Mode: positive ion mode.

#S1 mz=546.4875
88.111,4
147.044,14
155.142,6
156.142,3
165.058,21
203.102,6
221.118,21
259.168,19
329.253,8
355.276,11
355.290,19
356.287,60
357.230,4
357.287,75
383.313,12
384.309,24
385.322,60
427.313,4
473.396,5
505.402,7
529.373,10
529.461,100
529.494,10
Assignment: The ion is C35H64NO3+. This ion alone may not settle the call. Retention 507 s.

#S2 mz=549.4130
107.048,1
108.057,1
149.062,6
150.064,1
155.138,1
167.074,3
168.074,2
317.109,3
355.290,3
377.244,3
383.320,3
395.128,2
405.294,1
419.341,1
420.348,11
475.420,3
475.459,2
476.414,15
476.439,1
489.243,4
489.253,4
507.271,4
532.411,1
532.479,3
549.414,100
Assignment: The ion is C31H58NaO6+. This ion alone may not settle the call. Retention 507 s.

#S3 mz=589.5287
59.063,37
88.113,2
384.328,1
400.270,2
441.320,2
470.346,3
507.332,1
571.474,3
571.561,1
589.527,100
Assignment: Tentative composition C37H69N2O3+. This ion alone may not settle the call. Retention 511 s.

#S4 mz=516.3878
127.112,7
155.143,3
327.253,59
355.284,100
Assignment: Ranked ion formulas (unconfirmed): C28H54NO7+ 0.46. Retention 482 s.

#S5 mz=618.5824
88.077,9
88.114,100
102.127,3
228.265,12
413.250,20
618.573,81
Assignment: Small ions: 88.114 C5H14N+, 88.077 C4H10NO+. Ranked ion formulas (unconfirmed): C40H76NO3+ 0.35. Retention 497 s.

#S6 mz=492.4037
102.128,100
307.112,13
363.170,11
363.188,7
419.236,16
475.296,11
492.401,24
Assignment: Tentative composition C30H54NO4+. A better scan would help confirm this. Retention 461 s.
Peaks:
102.128: C6H16N+
492.401: C30H54NO4+ (precursor)

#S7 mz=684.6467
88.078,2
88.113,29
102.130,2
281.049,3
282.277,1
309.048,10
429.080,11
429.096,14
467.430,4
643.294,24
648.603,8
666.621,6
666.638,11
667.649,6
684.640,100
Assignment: Losses from the precursor: H2O to 666.638. Small ions: 88.113 C5H14N+. Retention 509 s.

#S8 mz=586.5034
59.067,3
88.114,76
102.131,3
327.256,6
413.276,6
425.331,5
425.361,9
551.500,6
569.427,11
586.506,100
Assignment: The ion is C34H68NO6+. A better scan would help confirm this. Retention 533 s.
Peaks:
327.256: C19H35O4+
425.361: C26H49O4+
586.506: C34H68NO6+ (precursor)

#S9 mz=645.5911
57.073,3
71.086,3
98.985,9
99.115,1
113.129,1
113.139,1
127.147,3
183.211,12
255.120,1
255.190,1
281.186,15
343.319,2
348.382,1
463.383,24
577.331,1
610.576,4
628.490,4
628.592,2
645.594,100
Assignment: C39H82O4P+; most likely C39H81O4P as [M+H]+. No structure assigned. A better scan would help confirm this. Retention 553 s.
Peaks:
71.086: C5H11+
98.985: H4O4P+
127.147: C9H19+
183.211: C13H27+
281.186: C13H30O4P+
645.594: C39H82O4P+ (precursor)
Structure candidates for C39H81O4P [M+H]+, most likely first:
tris(10,10-dimethylundecyl) phosphate, CC(C)(C)CCCCCCCCCOP(=O)(OCCCCCCCCCC(C)(C)C)OCCCCCCCCCC(C)(C)C (6%)
tritridecyl phosphate, CCCCCCCCCCCCCOP(=O)(OCCCCCCCCCCCCC)OCCCCCCCCCCCCC (6%)
tris(11-methyldodecyl) phosphate, CC(C)CCCCCCCCCCOP(=O)(OCCCCCCCCCCC(C)C)OCCCCCCCCCCC(C)C (4%)
other (84%)

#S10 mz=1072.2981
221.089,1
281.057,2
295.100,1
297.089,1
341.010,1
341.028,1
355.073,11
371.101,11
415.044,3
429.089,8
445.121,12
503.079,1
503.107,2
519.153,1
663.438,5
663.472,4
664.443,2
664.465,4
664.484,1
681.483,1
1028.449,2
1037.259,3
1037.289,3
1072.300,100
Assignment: Likely siloxane background ion. Retention 465 s.

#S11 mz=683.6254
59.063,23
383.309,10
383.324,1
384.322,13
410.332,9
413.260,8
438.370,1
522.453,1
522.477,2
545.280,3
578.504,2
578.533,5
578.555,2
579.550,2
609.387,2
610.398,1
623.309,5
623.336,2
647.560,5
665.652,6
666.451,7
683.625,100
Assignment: Tentative composition C41H83N2O5+. This ion alone may not settle the call. Retention 534 s.

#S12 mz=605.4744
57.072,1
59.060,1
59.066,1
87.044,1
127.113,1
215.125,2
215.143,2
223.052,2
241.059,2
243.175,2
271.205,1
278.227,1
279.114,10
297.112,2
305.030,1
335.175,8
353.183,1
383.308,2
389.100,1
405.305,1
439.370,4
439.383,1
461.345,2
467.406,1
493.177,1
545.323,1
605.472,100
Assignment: The ion is C35H66NaO6+. This ion alone may not settle the call. Retention 469 s.

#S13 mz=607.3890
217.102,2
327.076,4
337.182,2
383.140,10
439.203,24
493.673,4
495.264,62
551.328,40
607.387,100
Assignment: C38H56O4P+; most likely C38H55O4P as [M+H]+. No structure assigned. Retention 461 s.
Peaks:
327.076: C18H16O4P+
383.140: C22H24O4P+
439.203: C26H32O4P+
495.264: C30H40O4P+
551.328: C34H48O4P+ (C4H8 lost)
607.387: C38H56O4P+ (precursor)
Structure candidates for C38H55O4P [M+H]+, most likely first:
CC(C)(C)c1ccc(OP(=O)(Oc2ccc(C(C)(C)C)cc2C(C)(C)C)Oc2ccc(C(C)(C)C)cc2C(C)(C)C)cc1 (in silico) (16%)
(2-tert-butylphenyl) bis(2,4-ditert-butylphenyl) phosphate, CC(C)(C)c1ccc(OP(=O)(Oc2ccccc2C(C)(C)C)Oc2ccc(C(C)(C)C)cc2C(C)(C)C)c(C(C)(C)C)c1 (4%)
other (80%)

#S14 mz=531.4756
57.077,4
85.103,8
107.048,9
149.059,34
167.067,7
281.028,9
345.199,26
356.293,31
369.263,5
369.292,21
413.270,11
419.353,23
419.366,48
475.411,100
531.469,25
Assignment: Tentatively Irganox 1076, CCCCCCCCCCCCCCCCCCOC(=O)CCc1cc(C(C)(C)C)c(O)c(C(C)(C)C)c1 or a related isomer (C35H62O3, [M+H]+). A better scan would help confirm this. Retention 496 s.
Peaks:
107.048: C7H7O+
149.059: C9H9O2+
419.353: C27H47O3+
475.411: C31H55O3+ (C4H8 lost)
Structure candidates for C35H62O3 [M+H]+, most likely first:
Irganox 1076, CCCCCCCCCCCCCCCCCCOC(=O)CCc1cc(C(C)(C)C)c(O)c(C(C)(C)C)c1 (38%)
octadecyl 3-(2,3-ditert-butyl-4-hydroxyphenyl)propanoate, CCCCCCCCCCCCCCCCCCOC(=O)CCc1ccc(O)c(C(C)(C)C)c1C(C)(C)C (5%)
octadecyl 3-(2,6-ditert-butyl-4-hydroxyphenyl)propanoate, CCCCCCCCCCCCCCCCCCOC(=O)CCc1c(C(C)(C)C)cc(O)cc1C(C)(C)C (4%)
CCCCCCCCCCCCCCCC(CC)OC(=O)CCc1cc(C(C)(C)C)c(O)c(C(C)(C)C)c1 (3%)
CC(C)CCCCCCCCCCCCCCCOC(=O)CCc1cc(C(C)(C)C)c(O)c(C(C)(C)C)c1 (3%)
other (47%)

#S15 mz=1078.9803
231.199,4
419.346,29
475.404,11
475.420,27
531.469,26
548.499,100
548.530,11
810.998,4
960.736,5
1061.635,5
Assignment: Tentative composition C70H128NO6+. This ion alone may not settle the call. Retention 498 s.

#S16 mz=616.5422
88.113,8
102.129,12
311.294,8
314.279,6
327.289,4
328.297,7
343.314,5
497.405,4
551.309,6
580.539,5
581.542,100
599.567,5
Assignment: Small ions: 102.129 C6H16N+, 88.113 C5H14N+. Ranked ion formulas (unconfirmed): C36H75NO4P+ 0.11. Retention 508 s.

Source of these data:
Source: Homo sapiens
Sample: method: positive mode; material: vitreous body; clinical group: epiretinal membrane
Dataset: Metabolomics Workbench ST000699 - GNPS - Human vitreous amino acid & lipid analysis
Keywords: Metabolomics Workbench, ST000699, MS analysis
MassIVE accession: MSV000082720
